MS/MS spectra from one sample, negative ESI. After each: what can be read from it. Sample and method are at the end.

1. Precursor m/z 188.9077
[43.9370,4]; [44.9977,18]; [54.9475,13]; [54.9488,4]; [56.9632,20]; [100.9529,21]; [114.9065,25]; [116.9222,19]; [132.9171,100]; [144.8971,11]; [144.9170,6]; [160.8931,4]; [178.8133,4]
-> Reads as inorganic or metal-containing ion. Confidence 0.80. Observed at 14.8 min. CE 35.

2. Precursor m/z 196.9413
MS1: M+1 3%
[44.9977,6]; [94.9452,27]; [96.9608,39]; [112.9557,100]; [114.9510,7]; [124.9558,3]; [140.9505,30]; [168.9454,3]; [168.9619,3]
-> Reads as inorganic or metal-containing ion. Confidence 0.80. Observed at 14.9 min. CE 35.

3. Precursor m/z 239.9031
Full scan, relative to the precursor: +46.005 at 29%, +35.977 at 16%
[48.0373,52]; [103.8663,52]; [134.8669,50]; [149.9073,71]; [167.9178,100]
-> Reads as inorganic or metal-containing ion. Confidence 0.65. Observed at 14.9 min. CE 35.

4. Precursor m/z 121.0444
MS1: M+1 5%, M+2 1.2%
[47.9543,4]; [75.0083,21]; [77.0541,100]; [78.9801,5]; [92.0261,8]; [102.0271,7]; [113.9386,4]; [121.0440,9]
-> Neutral losses: CO2 to 77.0541. Observed at 14.9 min. CE 35.

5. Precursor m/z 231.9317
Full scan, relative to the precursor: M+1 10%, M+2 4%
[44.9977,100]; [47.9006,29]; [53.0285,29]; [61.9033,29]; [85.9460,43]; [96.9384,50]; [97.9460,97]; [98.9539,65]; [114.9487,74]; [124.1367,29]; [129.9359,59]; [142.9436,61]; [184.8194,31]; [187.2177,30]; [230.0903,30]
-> Reads as inorganic or metal-containing ion. Confidence 0.65. Observed at 14.9 min. CE 35.

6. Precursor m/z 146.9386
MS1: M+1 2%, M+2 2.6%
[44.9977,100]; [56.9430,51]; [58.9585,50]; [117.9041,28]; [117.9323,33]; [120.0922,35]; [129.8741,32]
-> Reads as inorganic or metal-containing ion. Confidence 0.80. Observed at 14.9 min. CE 35.

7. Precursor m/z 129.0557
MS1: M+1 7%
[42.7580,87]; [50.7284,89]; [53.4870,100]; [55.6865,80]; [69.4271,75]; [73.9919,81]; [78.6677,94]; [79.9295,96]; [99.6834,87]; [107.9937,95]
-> Ion formula C6H9O3-; adduct and structure open. Much of the strong signal is not assigned to this ion. Observed at 14.9 min. CE 35.

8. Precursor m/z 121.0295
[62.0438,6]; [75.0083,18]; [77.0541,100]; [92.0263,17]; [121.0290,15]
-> Ion formula C7H5O2-; adduct and structure open. Much of the strong signal is not assigned to this ion. The spectrum may be mixed. Observed at 15.0 min. CE 35.

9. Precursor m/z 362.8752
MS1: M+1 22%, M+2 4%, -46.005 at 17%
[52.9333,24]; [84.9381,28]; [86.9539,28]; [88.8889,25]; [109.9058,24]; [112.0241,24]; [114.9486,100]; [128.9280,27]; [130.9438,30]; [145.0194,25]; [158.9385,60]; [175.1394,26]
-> Reads as inorganic or metal-containing ion. Confidence 0.65. Observed at 15.0 min. CE 35.

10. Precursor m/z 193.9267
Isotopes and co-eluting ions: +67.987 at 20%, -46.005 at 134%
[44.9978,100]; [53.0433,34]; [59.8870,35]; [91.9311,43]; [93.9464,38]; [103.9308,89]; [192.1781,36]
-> Reads as inorganic or metal-containing ion. Confidence 0.80. Observed at 15.0 min. CE 35.

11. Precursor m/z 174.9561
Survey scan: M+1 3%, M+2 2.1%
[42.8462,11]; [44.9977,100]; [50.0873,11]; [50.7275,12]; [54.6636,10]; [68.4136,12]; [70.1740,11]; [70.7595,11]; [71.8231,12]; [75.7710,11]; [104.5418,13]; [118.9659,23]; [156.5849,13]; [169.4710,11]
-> Reads as inorganic or metal-containing ion. This scan alone may not settle the call. Confidence 0.78. Observed at 15.0 min. CE 35.

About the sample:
Species: Homo sapiens
Acquired on: Thermo Orbitrap Fusion Lumos Tribrid
Run details: material: bone marrow serum; clinical group: leukemia, short-term responder to CD19 CAR T therapy; treatment: CD19 CAR T cell therapy; time: day 28 after CAR T infusion; method: reversed-phase negative; outcome: Short term responders
Project: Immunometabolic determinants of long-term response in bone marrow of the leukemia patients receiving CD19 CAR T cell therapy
